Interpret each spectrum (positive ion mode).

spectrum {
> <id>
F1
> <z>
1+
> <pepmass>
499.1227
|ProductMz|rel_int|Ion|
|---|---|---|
|499.124|53|precursor|
|319.081|194|C16H15O7+|
|307.059|111|C18H11O5+|
|279.065|79|C17H11O4+|
|251.070|84|C16H11O3+|
|163.039|1000|C9H7O3+|
}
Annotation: Composition C25H23O11+; not identified further. It comes off at 286 s.
Candidates, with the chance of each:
Isochlorogenic acid A, O=C(C=Cc1ccc(O)c(O)c1)OC1CC(O)(C(=O)O)CC(OC(=O)C=Cc2ccc(O)c(O)c2)C1O as [M+H-H2O]+ 0.22
Cynarin, O=C(C=Cc1ccc(O)c(O)c1)OC1CC(OC(=O)C=Cc2ccc(O)c(O)c2)(C(=O)O)CC(O)C1O as [M+H-H2O]+ 0.15
O=C(C=Cc1ccc(O)c(O)c1)OC1C=C(C(=O)O)CC(OC(=O)C=Cc2ccc(O)c(O)c2)C1O as [M+H]+ 0.10
3,4-Dicaffeoyl-1,5-quinolactone, O=C(C=Cc1ccc(O)c(O)c1)OC1CC2(O)CC(OC2=O)C1OC(=O)C=Cc1ccc(O)c(O)c1 as [M+H]+ 0.10
O=C(C=Cc1ccc(O)c(O)c1)OC1CC(C(=O)O)=CC(O)C1OC(=O)C=Cc1ccc(O)c(O)c1 as [M+H]+ (in silico) 0.04
none of these 0.39

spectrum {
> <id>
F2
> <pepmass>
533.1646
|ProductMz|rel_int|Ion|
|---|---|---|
|471.370|31||
|341.101|1000|C19H17O6+|
|336.224|205||
|335.221|62||
|323.091|976|C19H15O5+|
|318.214|469||
|317.211|131||
|311.091|79|C18H15O5+|
|300.202|31||
|295.096|46|C18H15O4+|
|291.064|55|C18H11O4+|
|276.161|22||
|265.085|25||
|205.050|24||
|196.105|31||
|190.170|26||
|178.062|37||
|177.054|142|C10H9O3+|
|168.060|24||
|163.074|30||
|163.038|33||
|162.067|669|C10H10O2+•|
|161.059|228|C10H9O2+|
|147.043|41|C9H7O2+|
|137.059|90|C8H9O2+|
|98.963|22||
|92.976|25||
|76.102|26||
}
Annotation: C26H29O12+; most likely C26H28O12 as [M+H]+. No structure assigned. It comes off at 310 s.

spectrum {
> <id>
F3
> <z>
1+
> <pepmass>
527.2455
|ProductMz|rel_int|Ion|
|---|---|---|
|527.246|1000|precursor|
|483.256|184|C23H40NaO9+ (loss of CO2)|
|289.085|34||
|289.053|674|C9H14NaO9+|
|289.022|37||
|287.037|412|C9H12NaO9+|
|279.192|150|C15H28NaO3+|
|263.198|54|C15H28NaO2+|
|261.182|28|C15H26NaO2+|
|245.061|47||
|243.047|62|C8H12NaO7+|
|211.794|22||
|177.054|25||
|163.037|20||
|71.949|17||
}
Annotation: C24H40NaO11+; most likely C24H40O11 as [M+Na]+. No structure assigned. It comes off at 308 s.

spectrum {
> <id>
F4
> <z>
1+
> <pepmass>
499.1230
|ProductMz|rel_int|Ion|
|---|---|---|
|499.121|46|precursor|
|319.081|217|C16H15O7+|
|312.122|343||
|188.070|172||
|163.039|1000|C9H7O3+|
|148.075|36||
|146.060|46||
}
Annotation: Tentatively Isochlorogenic acid A, O=C(C=Cc1ccc(O)c(O)c1)OC1CC(O)(C(=O)O)CC(OC(=O)C=Cc2ccc(O)c(O)c2)C1O or a related isomer (C25H24O12, [M+H-H2O]+). It comes off at 307 s.
Candidates, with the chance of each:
Isochlorogenic acid A, O=C(C=Cc1ccc(O)c(O)c1)OC1CC(O)(C(=O)O)CC(OC(=O)C=Cc2ccc(O)c(O)c2)C1O as [M+H-H2O]+ 0.40
Cynarin, O=C(C=Cc1ccc(O)c(O)c1)OC1CC(OC(=O)C=Cc2ccc(O)c(O)c2)(C(=O)O)CC(O)C1O as [M+H-H2O]+ 0.11
3,4-Dicaffeoyl-1,5-quinolactone, O=C(C=Cc1ccc(O)c(O)c1)OC1CC2(O)CC(OC2=O)C1OC(=O)C=Cc1ccc(O)c(O)c1 as [M+H]+ 0.11
3,4-di-O-caffeoylquinic acid, O=C(C=Cc1ccc(O)c(O)c1)OC1CC(O)(C(=O)O)CC(O)C1OC(=O)C=Cc1ccc(O)c(O)c1 as [M+H-H2O]+ 0.10
O=C(C=Cc1ccc(O)c(O)c1)OC1C=C(C(=O)O)CC(OC(=O)C=Cc2ccc(O)c(O)c2)C1O as [M+H]+ 0.08
none of these 0.20

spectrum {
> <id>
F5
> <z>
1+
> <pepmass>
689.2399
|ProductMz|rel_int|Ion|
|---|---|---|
|689.240|1000|precursor|
|527.188|557|C26H32NaO10+|
|465.187|530|C25H30NaO7+|
|433.407|52||
|390.000|46||
|185.783|49||
|130.050|48||
}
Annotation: Ion formula probably C32H42NaO15+. It comes off at 311 s.

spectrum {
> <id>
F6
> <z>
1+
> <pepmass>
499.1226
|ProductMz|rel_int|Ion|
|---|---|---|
|499.123|48|precursor|
|325.070|23||
|319.081|204|C16H15O7+|
|307.060|186|C18H11O5+|
|279.065|126|C17H11O4+|
|251.070|134|C16H11O3+|
|163.039|1000|C9H7O3+|
}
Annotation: Composition C25H23O11+; not identified further. It comes off at 283 s.
Candidates, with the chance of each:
Isochlorogenic acid A, O=C(C=Cc1ccc(O)c(O)c1)OC1CC(O)(C(=O)O)CC(OC(=O)C=Cc2ccc(O)c(O)c2)C1O as [M+H-H2O]+ 0.22
Cynarin, O=C(C=Cc1ccc(O)c(O)c1)OC1CC(OC(=O)C=Cc2ccc(O)c(O)c2)(C(=O)O)CC(O)C1O as [M+H-H2O]+ 0.15
O=C(C=Cc1ccc(O)c(O)c1)OC1C=C(C(=O)O)CC(OC(=O)C=Cc2ccc(O)c(O)c2)C1O as [M+H]+ 0.10
3,4-Dicaffeoyl-1,5-quinolactone, O=C(C=Cc1ccc(O)c(O)c1)OC1CC2(O)CC(OC2=O)C1OC(=O)C=Cc1ccc(O)c(O)c1 as [M+H]+ 0.10
O=C(C=Cc1ccc(O)c(O)c1)OC1CC(C(=O)O)=CC(O)C1OC(=O)C=Cc1ccc(O)c(O)c1 as [M+H]+ (in silico) 0.04
none of these 0.39

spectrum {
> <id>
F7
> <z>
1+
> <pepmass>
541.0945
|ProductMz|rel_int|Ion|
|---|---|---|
|541.095|496|precursor|
|523.083|71|C24H20NaO12+ (loss of H2O)|
|497.106|176|C23H22NaO11+ (loss of CO2)|
|477.451|43||
|455.094|309|C21H20NaO10+ (loss of C3H2O3)|
|428.384|36||
|293.042|1000|C15H10NaO5+|
|201.817|33||
|184.015|34||
|89.037|28||
|53.026|28||
}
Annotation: Likely O=C(O)CC(=O)OCC1OC(Oc2cc(O)c3c(=O)cc(-c4ccc(O)cc4)oc3c2)C(O)C(O)C1O or a close isomer (C24H22O13, [M+Na]+). It comes off at 312 s.
Candidates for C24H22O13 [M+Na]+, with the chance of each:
O=C(O)CC(=O)OCC1OC(Oc2cc(O)c3c(=O)cc(-c4ccc(O)cc4)oc3c2)C(O)C(O)C1O 0.16
Malonylgenistin, O=C(O)CC(=O)OCC1OC(Oc2cc(O)c3c(=O)c(-c4ccc(O)cc4)coc3c2)C(O)C(O)C1O 0.06
none of these 0.78

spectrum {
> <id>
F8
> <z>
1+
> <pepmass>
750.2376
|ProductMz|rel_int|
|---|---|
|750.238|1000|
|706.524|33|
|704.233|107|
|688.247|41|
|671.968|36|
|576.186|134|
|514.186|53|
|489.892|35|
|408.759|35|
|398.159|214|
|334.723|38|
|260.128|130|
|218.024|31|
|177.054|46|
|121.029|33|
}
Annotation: Mass differences fit CH2O2 to 704.233. Candidate ion formulas, none certain: C38H40NO15+ (score 0.37, explains 67%). It comes off at 292 s.

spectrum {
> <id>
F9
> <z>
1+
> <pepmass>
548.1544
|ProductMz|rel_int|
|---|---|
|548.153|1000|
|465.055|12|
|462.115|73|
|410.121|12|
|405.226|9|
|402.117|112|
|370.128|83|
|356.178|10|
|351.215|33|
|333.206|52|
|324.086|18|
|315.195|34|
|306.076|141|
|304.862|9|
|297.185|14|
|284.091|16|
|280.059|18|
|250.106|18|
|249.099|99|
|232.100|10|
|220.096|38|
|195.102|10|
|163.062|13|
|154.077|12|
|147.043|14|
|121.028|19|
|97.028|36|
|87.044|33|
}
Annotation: By mass alone: 97.028 C5H5O2+, 87.044 C4H7O2+. It comes off at 288 s.

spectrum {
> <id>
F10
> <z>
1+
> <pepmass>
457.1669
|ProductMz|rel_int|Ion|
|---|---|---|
|457.165|363|precursor|
|399.124|21||
|319.080|156|C16H15O7+|
|289.053|145|C9H14NaO9+|
|287.037|1000|C9H12NaO9+|
|277.140|33||
|277.070|70|C12H14NaO6+|
|271.041|58|C9H12NaO8+|
|243.047|132|C8H12NaO7+|
|183.026|22||
|182.018|23||
|169.047|30||
|169.010|24||
|163.039|582|C9H7O3+|
|141.052|29||
|121.028|365|C7H5O2+|
}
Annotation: C19H30NaO11+; most likely C19H30O11 as [M+Na]+. No structure assigned. A better scan would help confirm this. It comes off at 294 s.

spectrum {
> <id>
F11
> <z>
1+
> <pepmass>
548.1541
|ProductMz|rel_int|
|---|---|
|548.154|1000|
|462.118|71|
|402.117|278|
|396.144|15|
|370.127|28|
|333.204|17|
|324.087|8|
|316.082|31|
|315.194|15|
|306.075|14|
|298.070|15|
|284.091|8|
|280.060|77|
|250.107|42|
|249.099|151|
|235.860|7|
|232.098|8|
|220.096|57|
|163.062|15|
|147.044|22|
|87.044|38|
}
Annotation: By mass alone: 87.044 C4H7O2+. Candidate ion formulas, none certain: C29H26NO10+ (score 0.37, explains 88%). It comes off at 282 s.

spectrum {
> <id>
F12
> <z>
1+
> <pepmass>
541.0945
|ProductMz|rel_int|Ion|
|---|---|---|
|541.095|399|precursor|
|523.086|57|C24H20NaO12+ (loss of H2O)|
|497.105|122|C23H22NaO11+ (loss of CO2)|
|455.094|276|C21H20NaO10+ (loss of C3H2O3)|
|293.041|1000|C15H10NaO5+|
}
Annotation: Likely O=C(O)CC(=O)OCC1OC(Oc2cc(O)c3c(=O)cc(-c4ccc(O)cc4)oc3c2)C(O)C(O)C1O or a close isomer (C24H22O13, [M+Na]+). It comes off at 310 s.
Candidates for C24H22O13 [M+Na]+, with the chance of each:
O=C(O)CC(=O)OCC1OC(Oc2cc(O)c3c(=O)cc(-c4ccc(O)cc4)oc3c2)C(O)C(O)C1O 0.16
Malonylgenistin, O=C(O)CC(=O)OCC1OC(Oc2cc(O)c3c(=O)c(-c4ccc(O)cc4)coc3c2)C(O)C(O)C1O 0.06
none of these 0.78

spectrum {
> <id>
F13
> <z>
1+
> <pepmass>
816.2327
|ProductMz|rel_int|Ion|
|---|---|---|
|597.420|22||
|499.122|183|C25H23O11+|
|445.113|30||
|337.094|26||
|334.762|29||
|319.082|59|C16H15O7+|
|283.082|32||
|265.070|62|C13H13O6+|
|163.039|1000|C9H7O3+|
|139.038|44|C7H7O3+|
|136.903|20||
|121.028|276|C7H5O2+|
|101.024|21||
}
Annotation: C38H42NO19+; most likely C38H38O19 as [M+NH4]+. No structure assigned. Class: Organooxygen compounds. It comes off at 291 s.
Candidates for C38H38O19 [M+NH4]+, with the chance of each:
O=C(C=Cc1ccc(O)c(O)c1)OC1CC(O)(C(=O)O)CC(OC(=O)C=Cc2ccc(O)c(O)c2)C1OC(=O)c1ccc(OC2OC(CO)C(O)C(O)C2O)cc1 (in silico) 0.06
O=C(C=Cc1ccc(O)c(O)c1)OC1CC(O)(C(=O)O)CC(OC(=O)c2ccc(OC3OC(CO)C(O)C(O)C3O)cc2)C1OC(=O)C=Cc1ccc(O)c(O)c1 (in silico) 0.04
none of these 0.90

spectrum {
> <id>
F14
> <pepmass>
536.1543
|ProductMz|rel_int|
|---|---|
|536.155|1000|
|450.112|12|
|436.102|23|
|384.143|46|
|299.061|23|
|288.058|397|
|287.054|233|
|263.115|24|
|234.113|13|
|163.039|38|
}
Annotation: Candidate ion formulas, none certain: C28H26NO10+ (score 0.51, explains 91%). Assuming C28H26NO10+: assigned ions: 436.102 C23H18NO8+, 384.143 C21H22NO6+, 287.054 C15H11O6+, 163.039 C9H7O3+. It comes off at 291 s.

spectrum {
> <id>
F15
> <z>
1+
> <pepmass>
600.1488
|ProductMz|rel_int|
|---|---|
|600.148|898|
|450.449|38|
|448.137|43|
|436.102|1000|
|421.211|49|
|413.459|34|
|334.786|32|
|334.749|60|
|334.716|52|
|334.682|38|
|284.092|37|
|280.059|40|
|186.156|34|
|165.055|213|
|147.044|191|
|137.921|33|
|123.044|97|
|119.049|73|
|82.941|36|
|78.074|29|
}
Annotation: By mass alone: 123.044 C7H7O2+. Candidate ion formulas, none certain: C32H26NO11+ (score 0.18, explains 59%). It comes off at 282 s.

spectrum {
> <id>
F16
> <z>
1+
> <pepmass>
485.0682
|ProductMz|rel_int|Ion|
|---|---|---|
|485.069|171|precursor|
|452.886|43||
|309.036|1000|C15H10NaO6+|
|199.021|117|C6H8NaO6+|
}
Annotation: Ion formula probably C21H18NaO12+. It comes off at 303 s.
Candidates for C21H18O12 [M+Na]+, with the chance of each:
kaempferol 5-O-glucuronide, O=C(O)C1OC(Oc2cc(O)cc3oc(-c4ccc(O)cc4)c(O)c(=O)c23)C(O)C(O)C1O 0.14
O=C1C(=Cc2ccc(O)c(O)c2)Oc2cc(OC3OC(C(=O)O)C(O)C(O)C3O)cc(O)c21 0.07
O=C(O)C1OC(Oc2c(-c3ccc(O)c(O)c3)oc3cccc(O)c3c2=O)C(O)C(O)C1O 0.04
none of these 0.75

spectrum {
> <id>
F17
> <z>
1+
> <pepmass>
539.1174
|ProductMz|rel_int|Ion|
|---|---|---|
|539.113|127|precursor|
|521.106|59|C25H22NaO11+ (loss of H2O)|
|503.096|238||
|485.087|219||
|473.086|177||
|467.073|190||
|455.077|62||
|447.289|54||
|443.075|743||
|429.098|110||
|419.075|1000||
|415.078|67|C22H16NaO7+|
|389.065|900||
|377.083|211|C16H18NaO9+|
|371.130|162||
|353.099|46|C18H18NaO6+|
|334.838|40||
|334.797|40||
|334.720|99||
|334.686|65||
|300.062|41||
|264.329|44||
|255.233|62||
|242.229|46||
|224.231|40||
|175.075|69|C11H11O2+|
|122.972|39||
|77.066|35||
}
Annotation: Ion formula probably C25H24NaO12+. A better scan would help confirm this. It comes off at 288 s.

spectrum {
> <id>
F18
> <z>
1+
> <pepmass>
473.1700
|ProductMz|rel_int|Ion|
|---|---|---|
|473.170|278|precursor|
|286.107|1000|C16H16NO4+|
|188.070|571|C11H10NO2+|
|148.075|87|C9H10NO+|
|146.060|132|C9H8NO+|
}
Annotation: Ion formula probably C27H25N2O6+. It comes off at 290 s.

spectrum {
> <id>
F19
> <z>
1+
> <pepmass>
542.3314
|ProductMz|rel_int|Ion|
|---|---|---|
|542.332|37|precursor|
|380.279|1000|C22H38NO4+|
|362.268|417|C22H36NO3+|
|344.258|369|C22H34NO2+|
|191.179|48|C14H23+|
|154.086|60|C8H12NO2+|
|140.070|208|C7H10NO2+|
}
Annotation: C28H48NO9+; most likely C28H47NO9 as [M+H]+. No structure assigned. It comes off at 302 s.

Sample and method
Organism or sample type: Vitex agnus-castus
Instrument: Orbitrap Fusion
Sample: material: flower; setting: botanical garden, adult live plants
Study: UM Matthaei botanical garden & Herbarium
Tags: Plant peptides
